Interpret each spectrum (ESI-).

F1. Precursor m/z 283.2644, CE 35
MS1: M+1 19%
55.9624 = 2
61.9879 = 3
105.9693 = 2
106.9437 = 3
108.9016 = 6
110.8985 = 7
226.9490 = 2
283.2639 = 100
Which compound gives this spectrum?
Best ion formula, uncertain: C18H35O2-. Retention time: 0.3 min.

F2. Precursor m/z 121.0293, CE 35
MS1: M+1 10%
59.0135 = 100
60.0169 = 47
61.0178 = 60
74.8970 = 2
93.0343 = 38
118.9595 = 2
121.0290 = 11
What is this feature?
Losses from the precursor: CO to 93.0343. Likely formula C7H6O2 ([M-H]-, ion C7H5O2-). Retention time: 0.3 min.

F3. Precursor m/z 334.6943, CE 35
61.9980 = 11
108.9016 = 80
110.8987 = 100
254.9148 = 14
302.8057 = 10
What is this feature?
Likely inorganic or metal-containing ion. (p = 0.65). Retention time: 0.3 min.

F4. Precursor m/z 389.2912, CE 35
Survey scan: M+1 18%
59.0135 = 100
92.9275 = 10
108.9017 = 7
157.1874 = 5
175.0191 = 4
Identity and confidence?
Best ion formula, uncertain: C21H41O6-. (p = 0.80). Retention time: 0.3 min.

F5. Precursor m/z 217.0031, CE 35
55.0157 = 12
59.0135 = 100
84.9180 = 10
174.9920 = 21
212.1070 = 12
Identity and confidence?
Losses from the precursor: C2H2O to 174.9920. Ranked ion formulas (unconfirmed): C4H11O6P2-, score 0.09. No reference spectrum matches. Retention time: 0.3 min.

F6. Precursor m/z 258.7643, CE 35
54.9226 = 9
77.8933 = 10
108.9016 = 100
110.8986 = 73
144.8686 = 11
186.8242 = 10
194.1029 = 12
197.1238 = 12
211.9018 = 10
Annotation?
Likely inorganic or metal-containing ion. (p = 0.65). Retention time: 0.3 min.

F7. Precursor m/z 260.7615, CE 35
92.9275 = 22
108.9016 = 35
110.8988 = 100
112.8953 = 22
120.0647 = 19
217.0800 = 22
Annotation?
Likely inorganic or metal-containing ion. A better scan would help confirm this. (p = 0.78). Retention time: 0.3 min.

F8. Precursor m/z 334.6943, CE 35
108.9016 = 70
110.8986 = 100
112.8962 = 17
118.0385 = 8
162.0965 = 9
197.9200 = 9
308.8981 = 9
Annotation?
Likely inorganic or metal-containing ion. (p = 0.80). Retention time: 0.3 min.

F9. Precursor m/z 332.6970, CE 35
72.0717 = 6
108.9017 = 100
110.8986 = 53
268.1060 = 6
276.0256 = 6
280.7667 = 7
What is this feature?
Likely inorganic or metal-containing ion. (p = 0.65). Retention time: 0.3 min.

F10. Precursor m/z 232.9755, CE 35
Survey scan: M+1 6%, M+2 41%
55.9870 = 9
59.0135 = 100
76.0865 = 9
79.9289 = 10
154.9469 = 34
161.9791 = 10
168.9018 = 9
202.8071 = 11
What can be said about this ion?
Likely inorganic or metal-containing ion. (p = 0.65). Retention time: 0.3 min.

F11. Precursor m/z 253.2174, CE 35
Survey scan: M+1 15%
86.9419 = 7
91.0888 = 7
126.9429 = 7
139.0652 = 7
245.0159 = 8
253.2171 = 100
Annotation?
Best ion formula, uncertain: C16H29O2-. Retention time: 0.3 min.

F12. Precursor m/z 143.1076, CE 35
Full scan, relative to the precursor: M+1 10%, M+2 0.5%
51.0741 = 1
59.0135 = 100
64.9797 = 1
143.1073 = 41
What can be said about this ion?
Likely formula C8H16O2 ([M-H]-, ion C8H15O2-). (p = 0.88). Retention time: 0.3 min.
Possible structures for C8H16O2 [M-H]- (probability): Hexyl acetate, CCCCCCOC(C)=O: 25%; none of these: 75%

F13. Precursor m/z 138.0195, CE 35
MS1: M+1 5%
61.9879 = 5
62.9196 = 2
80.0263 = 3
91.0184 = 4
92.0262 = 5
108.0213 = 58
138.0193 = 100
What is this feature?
Likely formula C6H5NO3 ([M-H]-, ion C6H4NO3-). Retention time: 0.3 min.

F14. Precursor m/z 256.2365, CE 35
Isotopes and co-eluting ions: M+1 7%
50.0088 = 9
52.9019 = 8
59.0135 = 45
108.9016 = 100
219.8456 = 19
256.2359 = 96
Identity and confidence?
The ion is C16H31O2-. What was isolated is the M+1 isotope of that ion. Retention time: 0.3 min.

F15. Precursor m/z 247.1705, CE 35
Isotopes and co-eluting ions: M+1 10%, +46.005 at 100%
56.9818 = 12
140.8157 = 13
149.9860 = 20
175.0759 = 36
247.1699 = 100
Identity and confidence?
Best ion formula, uncertain: C16H23O2-. Retention time: 0.3 min.

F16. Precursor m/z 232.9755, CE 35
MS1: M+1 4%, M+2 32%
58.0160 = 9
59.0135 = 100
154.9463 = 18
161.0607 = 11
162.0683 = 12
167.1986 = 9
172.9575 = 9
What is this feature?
Ranked ion formulas (unconfirmed): C7H5O7S-, score 0.32. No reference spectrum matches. Retention time: 0.4 min.

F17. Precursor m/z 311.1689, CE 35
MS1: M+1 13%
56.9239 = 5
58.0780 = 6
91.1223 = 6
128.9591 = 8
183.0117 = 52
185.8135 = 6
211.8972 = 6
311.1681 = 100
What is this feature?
Tentatively C11-LAS, CCCCCCC(CCCC)c1ccc(S(=O)(=O)O)cc1 or a related isomer (C17H28O3S, [M-H]-). (p = 0.57). Retention time: 0.4 min.
Possible structures for C17H28O3S [M-H]- (probability): C11-LAS, CCCCCCC(CCCC)c1ccc(S(=O)(=O)O)cc1: 23%; 4-undecan-3-ylbenzenesulfonic acid, CCCCCCCCC(CC)c1ccc(S(=O)(=O)O)cc1: 10%; 4-undecylbenzenesulfonic acid, CCCCCCCCCCCc1ccc(S(=O)(=O)O)cc1: 4%; none of these: 63%

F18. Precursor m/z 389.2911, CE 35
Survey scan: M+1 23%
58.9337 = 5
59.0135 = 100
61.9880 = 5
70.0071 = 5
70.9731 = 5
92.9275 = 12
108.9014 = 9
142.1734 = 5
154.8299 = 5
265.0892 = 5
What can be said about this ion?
Best ion formula, uncertain: C21H41O6-. A better scan would help confirm this. (p = 0.86). Retention time: 0.4 min.

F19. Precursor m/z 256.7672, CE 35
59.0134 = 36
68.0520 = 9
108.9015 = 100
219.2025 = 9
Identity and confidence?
Likely inorganic or metal-containing ion. A better scan would help confirm this. (p = 0.78) The spectrum may be mixed. Retention time: 0.3 min.

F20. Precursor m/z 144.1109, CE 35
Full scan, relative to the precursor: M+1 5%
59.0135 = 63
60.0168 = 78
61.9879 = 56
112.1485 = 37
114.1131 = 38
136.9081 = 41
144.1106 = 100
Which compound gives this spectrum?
The ion is C8H15O2-. What was isolated is the M+1 isotope of that ion. Retention time: 0.3 min.

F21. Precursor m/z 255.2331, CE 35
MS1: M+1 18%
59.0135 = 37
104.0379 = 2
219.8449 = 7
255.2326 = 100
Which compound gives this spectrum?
Likely formula C16H32O2 ([M-H]-, ion C16H31O2-). (p = 0.74). Retention time: 0.3 min.
Possible structures for C16H32O2 [M-H]- (probability): tetradecan-2-yl acetate, CCCCCCCCCCCCC(C)OC(C)=O: 9%; Tetradecyl acetate, CCCCCCCCCCCCCCOC(C)=O: 7%; tetradecan-6-yl acetate, CCCCCCCCC(CCCCC)OC(C)=O: 7%; tetradecan-7-yl acetate, CCCCCCCC(CCCCCC)OC(C)=O: 6%; none of these: 71%

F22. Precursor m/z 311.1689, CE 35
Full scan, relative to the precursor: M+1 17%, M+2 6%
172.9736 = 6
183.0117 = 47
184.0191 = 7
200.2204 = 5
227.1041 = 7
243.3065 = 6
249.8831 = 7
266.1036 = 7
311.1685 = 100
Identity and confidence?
Best ion formula, uncertain: C17H27O3S-. (p = 0.52). Retention time: 0.3 min.
Possible structures for C17H28O3S [M-H]- (probability): 4-undecylbenzenesulfonic acid, CCCCCCCCCCCc1ccc(S(=O)(=O)O)cc1: 22%; 4-undecan-3-ylbenzenesulfonic acid, CCCCCCCCC(CC)c1ccc(S(=O)(=O)O)cc1: 5%; C11-LAS, CCCCCCC(CCCC)c1ccc(S(=O)(=O)O)cc1: 4%; none of these: 69%

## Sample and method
Organism: Vibrio cholerae
Acquired on: Thermo Fusion Orbitrap
Method: hilic neg
Strain: N16961 background
Material: bacterial cells
Run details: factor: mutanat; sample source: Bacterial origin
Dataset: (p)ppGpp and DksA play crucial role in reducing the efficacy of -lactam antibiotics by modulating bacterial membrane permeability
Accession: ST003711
